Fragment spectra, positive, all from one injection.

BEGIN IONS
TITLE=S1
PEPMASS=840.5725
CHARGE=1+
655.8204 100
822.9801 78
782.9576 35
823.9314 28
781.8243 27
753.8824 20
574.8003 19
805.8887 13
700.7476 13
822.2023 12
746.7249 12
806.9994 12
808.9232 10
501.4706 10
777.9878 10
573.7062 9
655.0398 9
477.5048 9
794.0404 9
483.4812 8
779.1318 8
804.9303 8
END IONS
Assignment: Ion formula probably C46H83NO10P+. Much of the strong signal is not assigned to this ion. RT = 47.7 min

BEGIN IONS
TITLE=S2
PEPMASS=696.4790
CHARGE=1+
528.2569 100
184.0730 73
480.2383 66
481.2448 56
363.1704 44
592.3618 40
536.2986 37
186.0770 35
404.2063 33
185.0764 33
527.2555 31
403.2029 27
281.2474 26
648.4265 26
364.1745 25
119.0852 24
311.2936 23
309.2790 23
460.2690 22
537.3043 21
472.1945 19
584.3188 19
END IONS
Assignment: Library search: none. No formula scored well. Small ions: 119.0852 C9H11+. RT = 50.0 min

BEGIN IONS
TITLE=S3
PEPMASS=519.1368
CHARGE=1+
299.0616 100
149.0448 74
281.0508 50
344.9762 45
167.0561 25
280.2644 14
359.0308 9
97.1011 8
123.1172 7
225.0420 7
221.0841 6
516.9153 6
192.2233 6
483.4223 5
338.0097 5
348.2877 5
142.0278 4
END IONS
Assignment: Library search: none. No formula scored well. Small ions: 123.1172 C9H15+, 97.1011 C7H13+. RT = 56.2 min

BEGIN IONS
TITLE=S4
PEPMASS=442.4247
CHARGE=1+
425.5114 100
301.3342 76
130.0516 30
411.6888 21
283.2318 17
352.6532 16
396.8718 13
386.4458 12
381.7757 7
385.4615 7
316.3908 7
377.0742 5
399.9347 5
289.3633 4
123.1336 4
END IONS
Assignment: Ion formula C27H56NO3+; adduct and structure open. This scan alone may not settle the call. Much of the strong signal is not assigned to this ion. RT = 48.6 min

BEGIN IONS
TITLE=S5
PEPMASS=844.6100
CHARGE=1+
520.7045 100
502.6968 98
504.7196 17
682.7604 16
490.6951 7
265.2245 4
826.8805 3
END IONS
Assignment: Ion formula C46H86NO12+; adduct and structure open. This scan alone may not settle the call. Much of the strong signal is not assigned to this ion. RT = 50.5 min

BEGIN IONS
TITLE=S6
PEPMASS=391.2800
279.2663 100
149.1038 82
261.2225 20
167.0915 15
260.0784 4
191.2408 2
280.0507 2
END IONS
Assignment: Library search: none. Candidate ion formulas, none certain: C19H39N2O6+ 0.11. RT = 46.8 min

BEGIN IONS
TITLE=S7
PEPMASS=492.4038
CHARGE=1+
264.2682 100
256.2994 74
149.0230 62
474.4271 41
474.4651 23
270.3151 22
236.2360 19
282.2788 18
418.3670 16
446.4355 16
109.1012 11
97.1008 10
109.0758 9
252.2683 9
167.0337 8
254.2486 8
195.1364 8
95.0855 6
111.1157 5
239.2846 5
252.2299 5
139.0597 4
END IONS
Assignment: Ion formula probably C30H54NO4+. The call may need more than this one scan. Estimated probability 0.60. RT = 49.1 min.
Assigned peaks: m/z 95.0855 C7H11+; m/z 97.1008 C7H13+; m/z 109.1012 C8H13+; m/z 149.0230 C8H5O3+; m/z 167.0337 C8H7O4+; m/z 236.2360 C16H30N+; m/z 252.2683 C17H34N+; m/z 254.2486 C16H32NO+; m/z 256.2994 C17H38N+; m/z 264.2682 C18H34N+; m/z 270.3151 C18H40N+; m/z 282.2788 C18H36NO+; m/z 418.3670 C27H48NO2+ loss of C3H6O2

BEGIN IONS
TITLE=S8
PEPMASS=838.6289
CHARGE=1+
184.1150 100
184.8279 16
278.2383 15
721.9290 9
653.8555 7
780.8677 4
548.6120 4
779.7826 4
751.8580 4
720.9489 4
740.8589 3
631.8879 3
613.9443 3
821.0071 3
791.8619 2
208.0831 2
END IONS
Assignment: Ion formula probably C48H89NO8P+. Much of the strong signal is not assigned to this ion. RT = 57.9 min

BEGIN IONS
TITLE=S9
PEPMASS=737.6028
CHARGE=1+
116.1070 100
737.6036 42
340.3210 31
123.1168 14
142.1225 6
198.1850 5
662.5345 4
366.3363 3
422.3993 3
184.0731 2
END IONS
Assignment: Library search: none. Candidate ion formulas, none certain: C43H81N2O7+ 0.34. Small ions: 123.1168 C9H15+. RT = 58.1 min

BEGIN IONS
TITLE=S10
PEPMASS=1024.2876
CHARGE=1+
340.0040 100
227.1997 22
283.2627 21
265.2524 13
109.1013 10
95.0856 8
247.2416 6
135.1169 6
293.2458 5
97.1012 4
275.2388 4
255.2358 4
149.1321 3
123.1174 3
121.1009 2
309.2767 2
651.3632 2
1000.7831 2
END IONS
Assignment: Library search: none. No formula scored well. Small ions: 135.1169 C10H15+, 109.1013 C8H13+, 95.0856 C7H11+. RT = 47.3 min

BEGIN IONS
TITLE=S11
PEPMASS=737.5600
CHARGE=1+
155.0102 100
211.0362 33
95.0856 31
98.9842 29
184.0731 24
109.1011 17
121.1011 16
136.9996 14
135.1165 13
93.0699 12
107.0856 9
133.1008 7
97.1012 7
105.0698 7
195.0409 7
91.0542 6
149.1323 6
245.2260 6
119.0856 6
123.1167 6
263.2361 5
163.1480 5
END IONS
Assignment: A weak lead: PE-Cer 40:5;O2, C42H77N2O6P, [M+H]+. Estimated probability 0.51. RT = 46.9 min.
Assigned peaks: m/z 91.0542 C7H7+; m/z 93.0699 C7H9+; m/z 95.0856 C7H11+; m/z 97.1012 C7H13+; m/z 98.9842 H4O4P+; m/z 105.0698 C8H9+; m/z 107.0856 C8H11+; m/z 109.1011 C8H13+; m/z 119.0856 C9H11+; m/z 121.1011 C9H13+; m/z 123.1167 C9H15+; m/z 133.1008 C10H13+; m/z 135.1165 C10H15+; m/z 136.9996 C3H6O4P+; m/z 149.1323 C11H17+; m/z 155.0102 C3H8O5P+; m/z 163.1480 C12H19+; m/z 184.0731 C5H15NO4P+; m/z 245.2260 C18H29+; m/z 263.2361 C18H31O+

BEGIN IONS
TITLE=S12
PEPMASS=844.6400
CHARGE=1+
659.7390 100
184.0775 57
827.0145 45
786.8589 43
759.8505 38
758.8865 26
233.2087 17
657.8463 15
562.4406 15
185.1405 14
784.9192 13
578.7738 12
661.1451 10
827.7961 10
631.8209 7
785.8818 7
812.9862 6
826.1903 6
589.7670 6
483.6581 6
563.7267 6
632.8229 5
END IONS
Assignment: Ion formula probably C47H91NO9P+. Much of the strong signal is not assigned to this ion. RT = 54.5 min

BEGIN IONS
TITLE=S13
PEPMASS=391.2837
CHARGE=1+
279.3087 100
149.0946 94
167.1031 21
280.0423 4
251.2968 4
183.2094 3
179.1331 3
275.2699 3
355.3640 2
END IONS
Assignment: Ion formula probably C24H39O4+. Much of the strong signal is not assigned to this ion. RT = 55.0 min

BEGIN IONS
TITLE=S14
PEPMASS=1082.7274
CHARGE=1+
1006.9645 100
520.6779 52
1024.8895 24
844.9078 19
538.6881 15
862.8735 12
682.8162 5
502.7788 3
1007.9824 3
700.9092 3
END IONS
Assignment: Ion formula probably C54H104N3O18+. This scan alone may not settle the call. Much of the strong signal is not assigned to this ion. RT = 50.5 min

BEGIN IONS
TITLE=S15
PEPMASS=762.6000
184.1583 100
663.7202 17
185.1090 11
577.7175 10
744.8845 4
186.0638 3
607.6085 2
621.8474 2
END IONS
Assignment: Ion formula probably C42H85NO8P+. Much of the strong signal is not assigned to this ion. RT = 59.9 min

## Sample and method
Species: Homo sapiens
Mass spectrometer: LTQ Orbitrap Velos
Preparation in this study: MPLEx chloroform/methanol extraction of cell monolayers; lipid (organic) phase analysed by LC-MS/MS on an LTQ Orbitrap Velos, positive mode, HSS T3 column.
Time: 48 h
Treatment: mock infection
Method: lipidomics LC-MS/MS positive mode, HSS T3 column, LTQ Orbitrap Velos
Material: primary human airway epithelial cells
Title: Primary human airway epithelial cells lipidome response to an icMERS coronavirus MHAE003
